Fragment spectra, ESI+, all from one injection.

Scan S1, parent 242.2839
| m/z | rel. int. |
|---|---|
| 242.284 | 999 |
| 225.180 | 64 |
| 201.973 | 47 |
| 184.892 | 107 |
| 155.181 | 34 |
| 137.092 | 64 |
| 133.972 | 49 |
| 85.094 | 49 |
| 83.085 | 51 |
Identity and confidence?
Tentative composition C16H36N+. RT = 8.5 min

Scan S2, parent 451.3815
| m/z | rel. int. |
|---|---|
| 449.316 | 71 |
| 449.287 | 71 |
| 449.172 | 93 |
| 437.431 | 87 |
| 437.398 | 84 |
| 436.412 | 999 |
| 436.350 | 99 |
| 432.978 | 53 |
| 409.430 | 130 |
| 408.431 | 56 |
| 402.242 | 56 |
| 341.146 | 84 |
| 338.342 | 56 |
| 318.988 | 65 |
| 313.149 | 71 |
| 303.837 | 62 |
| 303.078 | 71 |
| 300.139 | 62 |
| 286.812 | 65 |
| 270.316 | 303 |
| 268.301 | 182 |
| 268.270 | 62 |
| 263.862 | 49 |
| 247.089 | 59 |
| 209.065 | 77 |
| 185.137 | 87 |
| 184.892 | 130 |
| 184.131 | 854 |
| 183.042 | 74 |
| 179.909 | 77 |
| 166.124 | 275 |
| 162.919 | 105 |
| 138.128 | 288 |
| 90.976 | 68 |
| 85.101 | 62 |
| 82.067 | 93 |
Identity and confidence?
Small ions: 138.128 C9H16N+, 85.101 C6H13+. RT = 8.3 min

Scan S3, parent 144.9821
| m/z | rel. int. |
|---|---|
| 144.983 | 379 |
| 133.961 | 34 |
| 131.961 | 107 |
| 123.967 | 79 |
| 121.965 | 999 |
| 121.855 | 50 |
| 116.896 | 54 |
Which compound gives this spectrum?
Likely inorganic or metal-containing ion. (p = 0.80). RT = 8.7 min

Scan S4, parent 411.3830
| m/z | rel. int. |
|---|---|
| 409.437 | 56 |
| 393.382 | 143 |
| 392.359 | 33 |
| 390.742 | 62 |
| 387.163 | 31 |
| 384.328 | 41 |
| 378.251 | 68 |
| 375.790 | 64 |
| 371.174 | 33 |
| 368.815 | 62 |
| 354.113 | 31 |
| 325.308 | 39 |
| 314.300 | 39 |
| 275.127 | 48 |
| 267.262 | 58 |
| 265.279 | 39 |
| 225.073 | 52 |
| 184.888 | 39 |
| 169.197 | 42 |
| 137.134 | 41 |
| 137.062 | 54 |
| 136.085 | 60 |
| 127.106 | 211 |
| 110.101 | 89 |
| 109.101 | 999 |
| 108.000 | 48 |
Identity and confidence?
Composition C26H51O3+; not identified further. A better scan would help confirm this. (p = 0.90). RT = 8.3 min.
Peak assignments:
- m/z 109.101 C8H13+
Ranked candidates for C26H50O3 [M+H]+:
- 4-(oxolan-2-yl)butan-2-yl octadecanoate, CCCCCCCCCCCCCCCCCC(=O)OC(C)CCC1CCCO1, p=16%
- none of these, p=84%

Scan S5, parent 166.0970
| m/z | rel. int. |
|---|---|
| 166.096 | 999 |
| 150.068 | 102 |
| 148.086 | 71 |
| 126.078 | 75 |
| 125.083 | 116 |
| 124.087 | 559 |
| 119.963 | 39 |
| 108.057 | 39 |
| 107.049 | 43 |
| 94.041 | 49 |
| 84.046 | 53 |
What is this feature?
Tentative composition C8H12N3O+. (p = 0.50). RT = 8.5 min.
Peak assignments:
- m/z 94.041 C4H4N3+
- m/z 107.049 C7H7O+
- m/z 124.087 C6H10N3+
- m/z 148.086 C8H10N3+
- m/z 150.068 C7H8N3O+
- m/z 166.096 precursor

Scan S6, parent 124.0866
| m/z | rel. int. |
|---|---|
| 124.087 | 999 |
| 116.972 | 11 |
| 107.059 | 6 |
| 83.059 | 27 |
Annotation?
Composition C6H10N3+; not identified further. A better scan would help confirm this. (p = 0.94). RT = 8.5 min.
Peak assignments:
- m/z 83.059 C4H7N2+
- m/z 124.087 precursor

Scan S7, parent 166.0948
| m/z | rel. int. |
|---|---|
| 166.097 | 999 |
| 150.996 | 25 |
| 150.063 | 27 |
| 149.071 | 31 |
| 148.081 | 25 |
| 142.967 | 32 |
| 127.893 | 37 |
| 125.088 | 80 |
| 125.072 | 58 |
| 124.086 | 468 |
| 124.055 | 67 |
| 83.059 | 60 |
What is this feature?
Ranked ion formulas (unconfirmed): C6H13N3NaO+ 0.24. RT = 8.4 min

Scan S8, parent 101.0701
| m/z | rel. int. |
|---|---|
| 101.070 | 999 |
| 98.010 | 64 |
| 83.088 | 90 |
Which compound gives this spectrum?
Tentative composition C4H9N2O+. A better scan would help confirm this. RT = 8.5 min

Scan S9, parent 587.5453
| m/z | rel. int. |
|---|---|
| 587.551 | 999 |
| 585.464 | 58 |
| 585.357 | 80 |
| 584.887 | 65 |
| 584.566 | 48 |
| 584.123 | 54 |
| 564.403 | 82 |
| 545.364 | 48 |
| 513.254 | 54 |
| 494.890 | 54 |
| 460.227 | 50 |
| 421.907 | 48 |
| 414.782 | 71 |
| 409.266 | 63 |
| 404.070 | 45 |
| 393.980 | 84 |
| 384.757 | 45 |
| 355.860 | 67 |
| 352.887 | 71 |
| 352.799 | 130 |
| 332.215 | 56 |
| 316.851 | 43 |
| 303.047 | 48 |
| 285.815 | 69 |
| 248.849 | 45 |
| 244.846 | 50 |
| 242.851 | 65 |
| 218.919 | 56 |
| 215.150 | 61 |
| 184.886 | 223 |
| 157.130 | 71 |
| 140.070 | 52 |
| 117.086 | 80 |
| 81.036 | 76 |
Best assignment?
Tentative composition C36H72N2NaO2+. Another ion of the same compound would help confirm this. RT = 8.7 min

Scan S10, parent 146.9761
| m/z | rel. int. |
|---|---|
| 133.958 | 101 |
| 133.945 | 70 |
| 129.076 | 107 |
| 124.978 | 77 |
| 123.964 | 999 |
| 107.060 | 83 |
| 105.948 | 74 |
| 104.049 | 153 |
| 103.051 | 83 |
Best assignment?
Likely inorganic or metal-containing ion. (p = 0.80). RT = 8.5 min

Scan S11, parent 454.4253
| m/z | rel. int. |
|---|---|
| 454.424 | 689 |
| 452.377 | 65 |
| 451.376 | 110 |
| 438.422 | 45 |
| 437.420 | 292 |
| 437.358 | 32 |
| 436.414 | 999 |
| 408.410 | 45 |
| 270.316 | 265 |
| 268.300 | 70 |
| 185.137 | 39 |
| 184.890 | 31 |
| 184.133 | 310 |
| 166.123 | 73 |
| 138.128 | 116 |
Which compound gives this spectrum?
[M+H]+ of C28H55NO3; a weak lead is 10-(octadecylamino)-10-oxodecanoic acid, CCCCCCCCCCCCCCCCCCNC(=O)CCCCCCCCC(=O)O or something close to it. (p = 0.65). RT = 8.3 min.
Peak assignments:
- m/z 138.128 C9H16N+
- m/z 166.123 C10H16NO+
- m/z 184.133 C10H18NO2+
- m/z 268.300 C18H38N+
- m/z 270.316 C18H40N+
- m/z 436.414 C28H54NO2+
- m/z 454.424 precursor
Ranked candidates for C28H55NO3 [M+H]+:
- 10-(octadecylamino)-10-oxodecanoic acid, CCCCCCCCCCCCCCCCCCNC(=O)CCCCCCCCC(=O)O, p=65%
- none of these, p=35%

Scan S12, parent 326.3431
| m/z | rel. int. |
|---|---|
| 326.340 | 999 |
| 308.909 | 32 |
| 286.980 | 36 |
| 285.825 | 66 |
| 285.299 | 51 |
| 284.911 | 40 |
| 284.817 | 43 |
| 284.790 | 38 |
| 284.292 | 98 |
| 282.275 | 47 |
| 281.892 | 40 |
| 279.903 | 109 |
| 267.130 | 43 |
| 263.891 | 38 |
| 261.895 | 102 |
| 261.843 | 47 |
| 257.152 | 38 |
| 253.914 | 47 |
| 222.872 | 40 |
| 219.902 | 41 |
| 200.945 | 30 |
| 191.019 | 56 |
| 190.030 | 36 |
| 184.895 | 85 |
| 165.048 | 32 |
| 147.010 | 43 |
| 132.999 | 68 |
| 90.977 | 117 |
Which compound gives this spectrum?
Tentative composition C21H44NO+. A better scan would help confirm this. RT = 8.3 min

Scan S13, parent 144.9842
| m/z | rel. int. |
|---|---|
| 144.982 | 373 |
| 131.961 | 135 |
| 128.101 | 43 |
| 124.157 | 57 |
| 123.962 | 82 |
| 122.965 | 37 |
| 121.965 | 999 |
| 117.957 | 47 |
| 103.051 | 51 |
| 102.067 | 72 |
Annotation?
Likely inorganic or metal-containing ion. (p = 0.80). RT = 8.3 min

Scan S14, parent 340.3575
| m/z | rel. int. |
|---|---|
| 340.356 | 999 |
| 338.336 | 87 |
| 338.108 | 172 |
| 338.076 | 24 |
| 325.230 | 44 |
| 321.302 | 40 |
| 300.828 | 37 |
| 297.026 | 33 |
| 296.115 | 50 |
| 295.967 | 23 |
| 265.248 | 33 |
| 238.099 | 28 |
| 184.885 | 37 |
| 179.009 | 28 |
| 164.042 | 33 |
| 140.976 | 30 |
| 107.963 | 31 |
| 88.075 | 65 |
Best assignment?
Tentative composition C22H46NO+. A better scan would help confirm this. RT = 8.5 min

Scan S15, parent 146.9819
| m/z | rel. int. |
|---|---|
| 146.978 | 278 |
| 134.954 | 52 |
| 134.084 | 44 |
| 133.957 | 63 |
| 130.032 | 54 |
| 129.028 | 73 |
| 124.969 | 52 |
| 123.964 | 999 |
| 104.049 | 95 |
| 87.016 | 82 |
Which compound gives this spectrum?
Likely inorganic or metal-containing ion. (p = 0.80). RT = 8.4 min

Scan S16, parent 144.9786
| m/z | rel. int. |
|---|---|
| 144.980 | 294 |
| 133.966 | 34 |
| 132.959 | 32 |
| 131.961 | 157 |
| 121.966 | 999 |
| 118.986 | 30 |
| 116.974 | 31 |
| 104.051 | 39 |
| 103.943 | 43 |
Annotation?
Likely inorganic or metal-containing ion. (p = 0.80). RT = 8.7 min

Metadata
Organism: Homo sapiens
MS platform: impact
Study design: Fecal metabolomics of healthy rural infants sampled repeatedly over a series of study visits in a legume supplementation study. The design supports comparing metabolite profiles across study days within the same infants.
Time: day 12
Material: feces
Extract: ethanol-water (9:1)
Method: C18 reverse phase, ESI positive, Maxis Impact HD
Clinical group: healthy
Study: Malawi Legume Study
Tags: Stool, metabolomics
